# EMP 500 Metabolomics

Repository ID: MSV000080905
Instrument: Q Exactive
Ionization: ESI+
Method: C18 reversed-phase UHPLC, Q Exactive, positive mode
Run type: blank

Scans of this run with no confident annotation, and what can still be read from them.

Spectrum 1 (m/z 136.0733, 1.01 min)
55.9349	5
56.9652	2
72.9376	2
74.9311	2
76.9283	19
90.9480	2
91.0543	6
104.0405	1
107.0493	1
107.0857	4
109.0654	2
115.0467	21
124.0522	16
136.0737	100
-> Formula: undetermined. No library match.

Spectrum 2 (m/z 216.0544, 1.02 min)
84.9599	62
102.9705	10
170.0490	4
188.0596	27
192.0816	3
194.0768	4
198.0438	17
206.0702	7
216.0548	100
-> Reads as calcium adduct ion (CaC7H14NO4+).

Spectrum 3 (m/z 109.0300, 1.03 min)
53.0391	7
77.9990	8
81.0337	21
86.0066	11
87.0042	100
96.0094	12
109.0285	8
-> Small ions: 81.0337 C5H5O+, 53.0391 C4H5+. Formula: undetermined. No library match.

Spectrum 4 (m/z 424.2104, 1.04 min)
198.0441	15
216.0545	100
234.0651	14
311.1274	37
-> Best ion formula, uncertain: C20H30N3O7+. A better scan would help confirm this.

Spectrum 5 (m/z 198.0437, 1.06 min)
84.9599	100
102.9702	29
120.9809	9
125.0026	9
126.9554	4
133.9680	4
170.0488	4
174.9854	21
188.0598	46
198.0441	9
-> Reads as calcium adduct ion (CaC7H12NO3+).

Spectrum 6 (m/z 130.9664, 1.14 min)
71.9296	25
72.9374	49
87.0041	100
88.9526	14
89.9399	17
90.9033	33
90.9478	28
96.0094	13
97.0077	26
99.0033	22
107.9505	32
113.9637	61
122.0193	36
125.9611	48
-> Reads as iron adduct ion (FeC2H5NO2+).

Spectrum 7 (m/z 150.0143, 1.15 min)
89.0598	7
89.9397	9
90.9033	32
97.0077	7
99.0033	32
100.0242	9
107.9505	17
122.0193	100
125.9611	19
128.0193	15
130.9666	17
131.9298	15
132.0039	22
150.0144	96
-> Neutral losses: H2O to 132.0039, CO to 122.0193. Formula: undetermined. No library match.

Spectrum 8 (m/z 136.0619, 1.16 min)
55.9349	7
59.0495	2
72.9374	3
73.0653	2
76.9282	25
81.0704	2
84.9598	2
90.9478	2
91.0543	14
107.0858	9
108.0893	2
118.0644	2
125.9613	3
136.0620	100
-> Best ion formula, uncertain: C5H6N5+. A better scan would help confirm this.
